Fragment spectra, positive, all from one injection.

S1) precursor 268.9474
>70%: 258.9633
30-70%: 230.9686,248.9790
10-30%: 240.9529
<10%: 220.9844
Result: Likely inorganic or metal-containing ion. Confidence 0.80. RT = 0.9 min

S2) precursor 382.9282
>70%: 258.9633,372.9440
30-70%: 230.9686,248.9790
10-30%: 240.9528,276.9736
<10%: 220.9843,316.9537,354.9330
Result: Likely inorganic or metal-containing ion. Confidence 0.80. RT = 0.9 min

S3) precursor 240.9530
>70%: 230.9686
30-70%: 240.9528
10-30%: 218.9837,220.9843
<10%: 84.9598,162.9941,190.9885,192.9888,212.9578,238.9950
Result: Likely inorganic or metal-containing ion. Confidence 0.80. RT = 0.9 min

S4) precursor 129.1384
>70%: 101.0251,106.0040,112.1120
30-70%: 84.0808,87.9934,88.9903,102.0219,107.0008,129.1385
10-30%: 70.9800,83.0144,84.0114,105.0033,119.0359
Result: Ion C7H17N2+, likely [M+H]+ of C7H16N2; structure open. Some main peaks are unassigned, so the spectrum may be mixed. RT = 0.9 min

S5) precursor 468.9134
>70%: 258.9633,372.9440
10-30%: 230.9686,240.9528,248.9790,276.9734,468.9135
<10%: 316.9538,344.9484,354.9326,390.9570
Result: Likely inorganic or metal-containing ion. Confidence 0.80. RT = 0.9 min

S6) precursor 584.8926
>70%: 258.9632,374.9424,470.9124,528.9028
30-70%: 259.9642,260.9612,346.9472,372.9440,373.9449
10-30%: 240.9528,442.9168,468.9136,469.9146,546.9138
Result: Likely inorganic or metal-containing ion. Confidence 0.80. RT = 0.9 min

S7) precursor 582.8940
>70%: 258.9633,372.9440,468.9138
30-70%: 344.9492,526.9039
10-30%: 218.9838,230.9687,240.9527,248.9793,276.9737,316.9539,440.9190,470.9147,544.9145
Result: Likely inorganic or metal-containing ion. Confidence 0.80. RT = 0.9 min

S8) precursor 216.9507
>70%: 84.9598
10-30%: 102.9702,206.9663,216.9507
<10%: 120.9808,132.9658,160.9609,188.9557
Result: Likely inorganic or metal-containing ion. Confidence 0.80. RT = 0.9 min

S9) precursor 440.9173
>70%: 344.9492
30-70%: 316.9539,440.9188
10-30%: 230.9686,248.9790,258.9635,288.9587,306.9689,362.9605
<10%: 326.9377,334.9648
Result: Likely inorganic or metal-containing ion. Confidence 0.80. RT = 0.9 min

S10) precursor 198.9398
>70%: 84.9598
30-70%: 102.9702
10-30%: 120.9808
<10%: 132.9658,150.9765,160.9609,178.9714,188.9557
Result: Likely inorganic or metal-containing ion. Confidence 0.80. RT = 0.9 min

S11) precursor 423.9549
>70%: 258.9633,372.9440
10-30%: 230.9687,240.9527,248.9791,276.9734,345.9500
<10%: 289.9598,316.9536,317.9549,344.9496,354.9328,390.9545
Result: Likely inorganic or metal-containing ion. Confidence 0.80. RT = 0.9 min

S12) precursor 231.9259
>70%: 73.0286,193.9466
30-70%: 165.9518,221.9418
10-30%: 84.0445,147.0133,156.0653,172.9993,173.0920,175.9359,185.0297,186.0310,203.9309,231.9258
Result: Likely inorganic or metal-containing ion. A better scan would help confirm this. Confidence 0.78. RT = 0.9 min

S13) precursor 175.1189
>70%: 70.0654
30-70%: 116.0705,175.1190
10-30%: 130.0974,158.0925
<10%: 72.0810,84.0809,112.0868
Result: Likely Arginine, NC(N)=NCCCC(N)C(=O)O (C6H14N4O2, [M+H]+). Confidence 0.84. RT = 0.9 min.
Candidates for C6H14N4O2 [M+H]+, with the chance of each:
- 0.84 Arginine, NC(N)=NCCCC(N)C(=O)O
- 0.16 not listed
Peak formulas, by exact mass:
- 175.1190 precursor
- 158.0925 C6H12N3O2+
- 130.0974 C5H12N3O+
- 116.0705 C5H10NO2+
- 112.0868 C5H10N3+
- 84.0809 C5H10N+
- 72.0810 C4H10N+
- 70.0654 C4H8N+

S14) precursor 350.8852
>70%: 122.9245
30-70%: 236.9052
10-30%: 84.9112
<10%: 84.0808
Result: Likely inorganic or metal-containing ion. A better scan would help confirm this. Confidence 0.78. RT = 0.9 min

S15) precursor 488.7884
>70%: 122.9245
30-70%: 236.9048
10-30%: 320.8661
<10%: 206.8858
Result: Likely inorganic or metal-containing ion. Confidence 0.80. RT = 1.0 min

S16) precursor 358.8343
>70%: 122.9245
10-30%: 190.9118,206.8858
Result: Likely inorganic or metal-containing ion. Confidence 0.80. RT = 1.0 min

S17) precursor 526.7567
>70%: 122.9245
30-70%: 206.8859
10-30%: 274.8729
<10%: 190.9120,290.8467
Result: Likely inorganic or metal-containing ion. Confidence 0.80. RT = 1.0 min

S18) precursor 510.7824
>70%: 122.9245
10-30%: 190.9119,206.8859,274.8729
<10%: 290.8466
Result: Likely inorganic or metal-containing ion. Confidence 0.80. RT = 1.0 min

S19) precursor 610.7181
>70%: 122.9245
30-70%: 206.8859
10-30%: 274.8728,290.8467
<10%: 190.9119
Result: Likely inorganic or metal-containing ion. Confidence 0.80. RT = 1.0 min

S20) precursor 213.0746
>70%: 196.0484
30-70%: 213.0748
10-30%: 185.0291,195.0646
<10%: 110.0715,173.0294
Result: Ion C9H10N4NaO+, likely [M+Na]+ of C9H10N4O; structure open. A better scan would help confirm this. Confidence 0.74. RT = 1.0 min.
Peak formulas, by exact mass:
- 213.0748 precursor
- 196.0484 C9H7N3NaO+
- 195.0646 C9H8N4Na+
- 110.0715 C5H8N3+

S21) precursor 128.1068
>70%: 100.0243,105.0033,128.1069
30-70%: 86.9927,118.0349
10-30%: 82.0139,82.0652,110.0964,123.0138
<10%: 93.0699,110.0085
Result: The ion is C7H14NO+. Some main peaks are unassigned, so the spectrum may be mixed. RT = 1.0 min

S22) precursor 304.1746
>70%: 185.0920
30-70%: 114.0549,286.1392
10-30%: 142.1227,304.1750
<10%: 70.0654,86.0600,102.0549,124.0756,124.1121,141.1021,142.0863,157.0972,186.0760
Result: Ion formula probably C14H26NO6+. This spectrum alone may not be enough to confirm it. RT = 1.0 min

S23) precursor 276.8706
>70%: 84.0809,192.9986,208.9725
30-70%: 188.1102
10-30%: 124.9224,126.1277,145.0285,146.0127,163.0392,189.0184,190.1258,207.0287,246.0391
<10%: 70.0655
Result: Likely inorganic or metal-containing ion. A better scan would help confirm this. Confidence 0.78. RT = 1.0 min

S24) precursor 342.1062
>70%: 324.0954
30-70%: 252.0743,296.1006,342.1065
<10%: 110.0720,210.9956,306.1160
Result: [M+K]+ of C12H21N3O6; best candidate, uncertain: Nicotianamine, NC(CCNC(CCN1CCC1C(=O)O)C(=O)O)C(=O)O. Likely class: Carboxylic acids and derivatives. This ion alone may not settle the call. Confidence 0.64. RT = 1.1 min.
Peak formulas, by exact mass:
- 342.1065 precursor
- 324.0954 C12H19KN3O5+
- 296.1006 C11H19KN3O4+
- 252.0743 C9H15KN3O3+
- 110.0720 C5H8N3+

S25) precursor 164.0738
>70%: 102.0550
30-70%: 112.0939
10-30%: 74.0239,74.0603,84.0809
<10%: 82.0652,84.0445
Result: Likely S-methylmethionine, C[S+](C)CCC(N)C(=O)O (C6H14NO2S, [M]+). Confidence 0.88. RT = 1.1 min.
Candidates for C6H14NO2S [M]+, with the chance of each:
- 0.88 S-methylmethionine, C[S+](C)CCC(N)C(=O)O
- 0.12 not listed
Peak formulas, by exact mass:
- 102.0550 C4H8NO2+
- 84.0809 C5H10N+
- 84.0445 C4H6NO+
- 82.0652 C5H8N+
- 74.0603 C3H8NO+
- 74.0239 C2H4NO2+

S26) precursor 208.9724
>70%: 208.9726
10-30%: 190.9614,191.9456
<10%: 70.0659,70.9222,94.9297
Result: Likely inorganic or metal-containing ion. Confidence 0.80. RT = 1.1 min

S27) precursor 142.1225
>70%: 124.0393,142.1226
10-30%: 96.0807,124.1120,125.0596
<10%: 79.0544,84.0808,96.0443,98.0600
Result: Ion C8H16NO+, likely [M+H]+ of C8H15NO; structure open. RT = 1.1 min

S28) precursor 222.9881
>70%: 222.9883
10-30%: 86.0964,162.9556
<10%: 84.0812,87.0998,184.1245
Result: Best structure, with high confidence: 2-Chloro-4-nitrobenzamide, NC(=O)c1ccc([N+](=O)[O-])cc1Cl (C7H5ClN2O3, [M+Na]+). RT = 1.1 min

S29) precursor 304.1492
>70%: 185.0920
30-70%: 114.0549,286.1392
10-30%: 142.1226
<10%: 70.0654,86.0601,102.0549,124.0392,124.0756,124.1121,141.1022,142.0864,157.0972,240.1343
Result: Likely Nicotianamine, NC(CCNC(CCN1CCC1C(=O)O)C(=O)O)C(=O)O (C12H21N3O6, [M+H]+). Likely class: Carboxylic acids and derivatives. Confidence 0.74. RT = 1.1 min.
Candidates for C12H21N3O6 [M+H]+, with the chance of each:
- 0.74 Nicotianamine, NC(CCNC(CCN1CCC1C(=O)O)C(=O)O)C(=O)O
- 0.26 not listed
Peak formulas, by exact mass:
- 286.1392 C12H20N3O5+
- 240.1343 C11H18N3O3+
- 185.0920 C8H13N2O3+
- 157.0972 C7H13N2O2+
- 142.1226 C8H16NO+
- 142.0864 C7H12NO2+
- 141.1022 C7H13N2O+
- 124.1121 C8H14N+
- 124.0756 C7H10NO+
- 124.0392 C6H6NO2+
- 114.0549 C5H8NO2+
- 102.0549 C4H8NO2+
- 86.0601 C4H8NO+
- 70.0654 C4H8N+

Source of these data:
Organism or sample type: Solanum lycopersicum
Instrument: Q Exactive
Sample: time: 24h; method: Scherzo column, positive ESI, Q Exactive; extract: methanol-water (1:1); material: Seedling
Data set: Tomato Endophyte Positive Mode
